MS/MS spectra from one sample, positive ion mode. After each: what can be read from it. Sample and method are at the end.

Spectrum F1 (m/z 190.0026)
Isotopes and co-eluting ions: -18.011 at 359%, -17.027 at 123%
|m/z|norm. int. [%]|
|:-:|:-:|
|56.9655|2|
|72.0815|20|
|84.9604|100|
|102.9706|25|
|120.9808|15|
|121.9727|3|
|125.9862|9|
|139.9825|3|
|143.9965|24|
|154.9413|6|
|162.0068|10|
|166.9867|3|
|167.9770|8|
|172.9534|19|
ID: Likely inorganic or metal-containing ion. Eluted at 1.8 min. Collision energy 30.

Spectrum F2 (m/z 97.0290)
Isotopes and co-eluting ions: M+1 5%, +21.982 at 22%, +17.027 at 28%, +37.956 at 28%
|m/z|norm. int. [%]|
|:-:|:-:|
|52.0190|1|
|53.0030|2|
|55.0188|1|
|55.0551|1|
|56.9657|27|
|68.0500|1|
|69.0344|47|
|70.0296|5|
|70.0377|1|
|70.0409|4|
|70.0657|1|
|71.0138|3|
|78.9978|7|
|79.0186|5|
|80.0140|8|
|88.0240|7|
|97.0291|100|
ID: Fragments with one fitting formula: 79.0186 C5H3O+, 71.0138 C3H3O2+, 69.0344 C4H5O+. Eluted at 1.8 min. Collision energy 30.

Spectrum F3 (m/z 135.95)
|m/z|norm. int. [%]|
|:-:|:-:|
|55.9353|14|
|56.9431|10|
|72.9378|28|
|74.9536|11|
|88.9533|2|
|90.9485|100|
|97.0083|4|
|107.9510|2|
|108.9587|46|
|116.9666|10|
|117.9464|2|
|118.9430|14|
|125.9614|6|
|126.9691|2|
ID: Likely inorganic or metal-containing ion. Eluted at 1.9 min. Collision energy 30.

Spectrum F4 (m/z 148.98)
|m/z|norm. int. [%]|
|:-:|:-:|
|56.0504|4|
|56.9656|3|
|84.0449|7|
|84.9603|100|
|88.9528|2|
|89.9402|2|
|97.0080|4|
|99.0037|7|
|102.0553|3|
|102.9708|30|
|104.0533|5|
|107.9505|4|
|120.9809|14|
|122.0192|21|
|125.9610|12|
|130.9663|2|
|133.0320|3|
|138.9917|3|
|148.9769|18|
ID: Likely inorganic or metal-containing ion. Eluted at 1.9 min. Collision energy 30.

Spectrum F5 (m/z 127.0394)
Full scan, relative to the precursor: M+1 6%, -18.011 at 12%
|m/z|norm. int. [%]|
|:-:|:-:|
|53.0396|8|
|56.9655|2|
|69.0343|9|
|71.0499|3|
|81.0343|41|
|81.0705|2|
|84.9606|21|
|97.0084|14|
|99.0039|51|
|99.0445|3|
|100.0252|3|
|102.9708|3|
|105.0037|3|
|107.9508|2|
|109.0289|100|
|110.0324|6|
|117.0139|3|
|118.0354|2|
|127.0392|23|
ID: Fragments with one fitting formula: 81.0343 C5H5O+, 69.0343 C4H5O+, 53.0396 C4H5+. Eluted at 1.8 min. Collision energy 30.

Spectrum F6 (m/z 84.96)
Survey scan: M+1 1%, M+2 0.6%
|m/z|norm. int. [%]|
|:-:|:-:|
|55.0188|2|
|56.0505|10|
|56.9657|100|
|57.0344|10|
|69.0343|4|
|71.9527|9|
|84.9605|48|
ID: Unknown. Eluted at 1.9 min. Collision energy 30.

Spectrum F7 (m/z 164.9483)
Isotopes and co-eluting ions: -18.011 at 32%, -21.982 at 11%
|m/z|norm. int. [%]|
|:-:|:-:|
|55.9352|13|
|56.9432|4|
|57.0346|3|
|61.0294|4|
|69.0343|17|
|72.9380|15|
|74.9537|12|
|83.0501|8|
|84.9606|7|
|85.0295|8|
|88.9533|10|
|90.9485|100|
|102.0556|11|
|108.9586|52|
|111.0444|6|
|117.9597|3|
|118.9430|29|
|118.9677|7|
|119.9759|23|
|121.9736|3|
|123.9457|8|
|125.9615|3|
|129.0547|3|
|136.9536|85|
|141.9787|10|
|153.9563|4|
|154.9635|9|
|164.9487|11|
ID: Likely inorganic or metal-containing ion. Eluted at 1.8 min. Collision energy 30.

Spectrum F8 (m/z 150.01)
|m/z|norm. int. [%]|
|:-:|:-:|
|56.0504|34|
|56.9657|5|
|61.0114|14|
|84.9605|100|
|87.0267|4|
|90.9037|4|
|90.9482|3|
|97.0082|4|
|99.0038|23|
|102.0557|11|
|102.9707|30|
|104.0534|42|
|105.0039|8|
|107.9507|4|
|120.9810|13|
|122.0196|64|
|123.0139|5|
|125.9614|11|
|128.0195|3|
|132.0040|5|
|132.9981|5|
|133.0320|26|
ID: No confident match or formula. The spectrum may be mixed. Eluted at 1.8 min. Collision energy 30.

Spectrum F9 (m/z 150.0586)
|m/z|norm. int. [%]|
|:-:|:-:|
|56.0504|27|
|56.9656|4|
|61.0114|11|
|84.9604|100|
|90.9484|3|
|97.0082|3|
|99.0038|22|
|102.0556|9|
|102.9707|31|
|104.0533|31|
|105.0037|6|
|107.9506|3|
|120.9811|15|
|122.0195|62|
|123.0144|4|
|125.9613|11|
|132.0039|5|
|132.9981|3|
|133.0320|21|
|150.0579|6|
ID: Fragments with one fitting formula: 102.0556 C4H8NO2+, 56.0504 C3H6N+. The spectrum may be mixed. Eluted at 1.8 min. Collision energy 30.

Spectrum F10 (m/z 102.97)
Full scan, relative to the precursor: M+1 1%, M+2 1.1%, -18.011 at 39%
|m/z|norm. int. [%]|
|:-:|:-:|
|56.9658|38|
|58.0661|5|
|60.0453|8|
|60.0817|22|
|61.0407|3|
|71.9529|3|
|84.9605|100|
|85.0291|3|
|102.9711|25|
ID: Likely inorganic or metal-containing ion. Eluted at 1.8 min. Collision energy 30.

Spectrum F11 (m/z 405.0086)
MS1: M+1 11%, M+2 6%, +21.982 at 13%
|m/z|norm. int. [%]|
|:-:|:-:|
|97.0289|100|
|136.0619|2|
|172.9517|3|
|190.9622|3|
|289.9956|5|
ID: No confident match or formula. Eluted at 1.8 min. Collision energy 30.

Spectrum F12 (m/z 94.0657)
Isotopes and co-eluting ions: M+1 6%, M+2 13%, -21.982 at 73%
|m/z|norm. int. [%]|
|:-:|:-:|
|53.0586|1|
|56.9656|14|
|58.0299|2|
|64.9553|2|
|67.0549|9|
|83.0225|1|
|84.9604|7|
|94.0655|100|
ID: Fragments with one fitting formula: 67.0549 C5H7+. Eluted at 1.8 min. Collision energy 30.

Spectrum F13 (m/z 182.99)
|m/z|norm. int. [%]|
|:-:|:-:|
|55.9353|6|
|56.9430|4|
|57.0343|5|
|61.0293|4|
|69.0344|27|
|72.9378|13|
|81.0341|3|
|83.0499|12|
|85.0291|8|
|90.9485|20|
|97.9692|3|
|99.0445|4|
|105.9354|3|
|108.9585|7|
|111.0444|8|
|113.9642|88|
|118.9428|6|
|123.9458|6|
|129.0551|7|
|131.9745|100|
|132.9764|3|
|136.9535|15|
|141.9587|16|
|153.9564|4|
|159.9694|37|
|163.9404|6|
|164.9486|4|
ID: Likely inorganic or metal-containing ion. Eluted at 1.9 min. Collision energy 30.

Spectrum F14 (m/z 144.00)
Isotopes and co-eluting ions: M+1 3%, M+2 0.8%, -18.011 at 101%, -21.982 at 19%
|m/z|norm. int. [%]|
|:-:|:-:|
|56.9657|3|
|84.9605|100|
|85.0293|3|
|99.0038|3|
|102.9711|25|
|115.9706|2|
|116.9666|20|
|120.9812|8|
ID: Likely inorganic or metal-containing ion. Eluted at 1.8 min. Collision energy 30.

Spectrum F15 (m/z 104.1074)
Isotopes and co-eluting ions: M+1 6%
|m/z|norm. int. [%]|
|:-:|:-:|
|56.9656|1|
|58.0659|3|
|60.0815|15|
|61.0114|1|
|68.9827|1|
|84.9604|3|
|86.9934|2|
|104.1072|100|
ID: Fragments with one fitting formula: 60.0815 C3H10N+, 58.0659 C3H8N+. Eluted at 1.8 min. Collision energy 30.

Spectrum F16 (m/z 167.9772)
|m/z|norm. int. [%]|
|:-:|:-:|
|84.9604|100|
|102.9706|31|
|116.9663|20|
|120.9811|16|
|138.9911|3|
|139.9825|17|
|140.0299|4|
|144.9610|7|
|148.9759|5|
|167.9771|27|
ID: Likely inorganic or metal-containing ion. Eluted at 1.9 min. Collision energy 30.

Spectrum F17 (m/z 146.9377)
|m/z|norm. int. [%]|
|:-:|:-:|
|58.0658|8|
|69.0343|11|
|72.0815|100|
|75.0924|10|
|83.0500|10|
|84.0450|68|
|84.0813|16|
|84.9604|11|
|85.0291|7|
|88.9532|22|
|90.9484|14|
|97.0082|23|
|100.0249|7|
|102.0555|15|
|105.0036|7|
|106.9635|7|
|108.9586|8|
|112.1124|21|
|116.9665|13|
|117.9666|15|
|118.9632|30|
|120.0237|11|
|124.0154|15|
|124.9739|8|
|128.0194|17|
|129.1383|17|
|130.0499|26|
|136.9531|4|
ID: Unassigned. The spectrum may be mixed. Eluted at 1.9 min. Collision energy 30.

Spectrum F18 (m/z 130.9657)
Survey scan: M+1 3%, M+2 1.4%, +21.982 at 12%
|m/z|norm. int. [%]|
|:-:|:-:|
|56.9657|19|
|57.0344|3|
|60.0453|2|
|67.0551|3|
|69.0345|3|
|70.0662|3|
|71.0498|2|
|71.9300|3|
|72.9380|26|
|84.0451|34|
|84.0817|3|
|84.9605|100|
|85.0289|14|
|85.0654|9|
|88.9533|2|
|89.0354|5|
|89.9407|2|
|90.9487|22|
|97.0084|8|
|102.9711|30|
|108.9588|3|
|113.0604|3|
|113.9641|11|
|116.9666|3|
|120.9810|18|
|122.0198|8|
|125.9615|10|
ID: Likely inorganic or metal-containing ion. Eluted at 1.8 min. Collision energy 30.

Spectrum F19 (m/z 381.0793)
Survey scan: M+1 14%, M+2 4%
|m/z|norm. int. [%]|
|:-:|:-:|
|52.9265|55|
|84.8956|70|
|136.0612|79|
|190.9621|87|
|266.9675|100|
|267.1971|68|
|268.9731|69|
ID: Likely inorganic or metal-containing ion. Eluted at 1.9 min. Collision energy 30.

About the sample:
Organism or sample type: Zea mays
Mass spectrometer: Thermo Q Exactive Orbitrap
Sample metadata: material: Maize kernel; treatment: control temperature (normal day / normal night); method: positive mode; time: 16 days after pollination; chromatography: Reversed phase; ACE Excel 2 C18-PFP (100 x 2.1mm, 2um)
Title: 2014 Biotron Experiment Metabolites
